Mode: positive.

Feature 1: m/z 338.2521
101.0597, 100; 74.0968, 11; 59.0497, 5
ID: Best ion formula, uncertain: C16H36NO6+. (p = 0.83). It comes off at 12.6 min.
Peak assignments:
- 59.0497 C3H7O+
- 74.0968 C4H12N+
- 101.0597 C5H9O2+

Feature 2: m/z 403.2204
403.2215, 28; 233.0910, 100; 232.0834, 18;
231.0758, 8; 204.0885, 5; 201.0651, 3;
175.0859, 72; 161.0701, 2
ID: Tentative formulas, best first: C22H31N2O5+ (100% of fragment height). The first would be C22H30N2O5 as [M+H]+. Under C22H31N2O5+: fragment formulas: 233.0910 C12H13N2O3+, 231.0758 C12H11N2O3+, 175.0859 C10H11N2O+. It comes off at 15.8 min.

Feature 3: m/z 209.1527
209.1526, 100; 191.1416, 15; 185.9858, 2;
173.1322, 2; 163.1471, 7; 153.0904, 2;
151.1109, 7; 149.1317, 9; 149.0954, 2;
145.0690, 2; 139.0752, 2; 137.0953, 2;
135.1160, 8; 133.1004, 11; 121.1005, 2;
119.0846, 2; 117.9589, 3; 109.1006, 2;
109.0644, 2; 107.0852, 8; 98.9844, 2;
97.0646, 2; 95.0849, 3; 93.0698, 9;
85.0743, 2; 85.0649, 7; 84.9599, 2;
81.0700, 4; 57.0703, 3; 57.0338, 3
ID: The ion is C13H21O2+. (p = 1.00). It comes off at 16.1 min.
Peak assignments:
- 57.0338 C3H5O+ (loss of C10H16O)
- 57.0703 C4H9+ (loss of C9H12O2)
- 81.0700 C6H9+ (loss of C7H12O2)
- 85.0649 C5H9O+ (loss of C8H12O)
- 93.0698 C7H9+ (loss of C6H12O2)
- 95.0849 C7H11+ (loss of C6H10O2)
- 97.0646 C6H9O+ (loss of C7H12O)
- 107.0852 C8H11+ (loss of C5H10O2)
- 109.0644 C7H9O+ (loss of C6H12O)
- 109.1006 C8H13+ (loss of C5H8O2)
- 119.0846 C9H11+ (loss of C4H10O2)
- 121.1005 C9H13+ (loss of C4H8O2)
- 133.1004 C10H13+ (loss of C3H8O2)
- 135.1160 C10H15+ (loss of C3H6O2)
- 137.0953 C9H13O+ (loss of C4H8O)
- 139.0752 C8H11O2+ (loss of C5H10)
- 149.0954 C10H13O+ (loss of C3H8O)
- 149.1317 C11H17+ (loss of C2H4O2)
- 151.1109 C10H15O+ (loss of C3H6O)
- 153.0904 C9H13O2+ (loss of C4H8)
- 163.1471 C12H19+ (loss of CH2O2)
- 173.1322 C13H17+ (loss of 2 H2O)
- 209.1526 C13H21O2+ (precursor)

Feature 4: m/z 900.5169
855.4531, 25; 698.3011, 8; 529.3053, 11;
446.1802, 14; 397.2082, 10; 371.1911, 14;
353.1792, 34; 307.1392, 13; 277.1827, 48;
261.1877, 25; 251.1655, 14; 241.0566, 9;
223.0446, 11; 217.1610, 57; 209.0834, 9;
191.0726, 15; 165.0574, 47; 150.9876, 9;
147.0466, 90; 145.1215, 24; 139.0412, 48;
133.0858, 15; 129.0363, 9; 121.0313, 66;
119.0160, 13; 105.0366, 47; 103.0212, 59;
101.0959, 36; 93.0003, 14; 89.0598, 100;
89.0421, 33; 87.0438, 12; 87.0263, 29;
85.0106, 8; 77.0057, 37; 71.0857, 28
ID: Fragments with one fitting formula: 133.0858 C6H13O3+, 101.0959 C6H13O+, 89.0598 C4H9O2+, 87.0438 C4H7O2+, 71.0857 C5H11+. Possible markers: 89.0598 (polyethylene glycol unit). It comes off at 16.4 min.

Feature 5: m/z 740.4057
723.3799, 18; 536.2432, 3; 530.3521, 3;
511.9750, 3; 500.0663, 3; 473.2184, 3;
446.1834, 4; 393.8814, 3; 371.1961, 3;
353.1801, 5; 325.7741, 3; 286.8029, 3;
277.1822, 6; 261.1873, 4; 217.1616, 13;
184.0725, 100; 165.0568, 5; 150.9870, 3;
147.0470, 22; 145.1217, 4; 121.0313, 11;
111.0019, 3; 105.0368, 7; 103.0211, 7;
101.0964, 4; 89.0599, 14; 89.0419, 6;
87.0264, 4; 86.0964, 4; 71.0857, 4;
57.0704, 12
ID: Losses from the precursor: NH3 to 723.3799. Fragments with one fitting formula: 89.0599 C4H9O2+, 57.0704 C4H9+. It comes off at 16.5 min.

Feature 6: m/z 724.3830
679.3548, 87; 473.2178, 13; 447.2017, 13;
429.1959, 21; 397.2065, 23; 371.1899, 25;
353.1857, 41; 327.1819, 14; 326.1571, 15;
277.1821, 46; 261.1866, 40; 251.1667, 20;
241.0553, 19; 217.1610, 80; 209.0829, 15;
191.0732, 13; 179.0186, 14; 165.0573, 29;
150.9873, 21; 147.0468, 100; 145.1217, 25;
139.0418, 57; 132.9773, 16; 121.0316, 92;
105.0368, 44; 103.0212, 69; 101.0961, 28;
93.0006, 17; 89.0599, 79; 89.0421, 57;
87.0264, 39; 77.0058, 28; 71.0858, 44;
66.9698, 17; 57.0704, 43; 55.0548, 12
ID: Fragments with one fitting formula: 145.1217 C8H17O2+, 101.0961 C6H13O+, 89.0599 C4H9O2+, 71.0858 C5H11+. Possible markers: 89.0599 (polyethylene glycol unit). It comes off at 16.5 min.

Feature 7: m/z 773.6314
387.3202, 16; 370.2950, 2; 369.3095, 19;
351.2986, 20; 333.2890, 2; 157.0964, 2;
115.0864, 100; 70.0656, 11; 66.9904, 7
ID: Ion C42H85N4O8+, likely [2M+H]+ of C21H42N2O4; structure open. Another ion of the same compound would help confirm this. (p = 0.76). It comes off at 17.0 min.
Peak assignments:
- 70.0656 C4H8N+
- 115.0864 C5H11N2O+
- 351.2986 C21H39N2O2+
- 369.3095 C21H41N2O3+
- 387.3202 C21H43N2O4+

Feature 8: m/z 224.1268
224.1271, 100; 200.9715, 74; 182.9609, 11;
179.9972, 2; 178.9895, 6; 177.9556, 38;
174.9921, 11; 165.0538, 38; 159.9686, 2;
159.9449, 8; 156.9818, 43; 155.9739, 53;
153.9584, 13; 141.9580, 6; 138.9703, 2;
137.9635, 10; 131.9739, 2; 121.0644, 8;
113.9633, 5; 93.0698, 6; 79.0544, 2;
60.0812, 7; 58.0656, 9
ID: Best ion formula, uncertain: C12H18NO3+. This spectrum alone may not be enough to confirm it. Some main peaks are unassigned, so the spectrum may be mixed. It comes off at 17.0 min.

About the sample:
Organism or sample type: Pseudovibrio ascidiaceicola
MS platform: Q Exactive Plus
Preparation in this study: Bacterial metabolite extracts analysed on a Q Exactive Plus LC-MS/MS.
Run details: material: bacterial metabolite extract; setting: Wadden Sea isolate
Study: microbeMASST submission MPI Bremen
MassIVE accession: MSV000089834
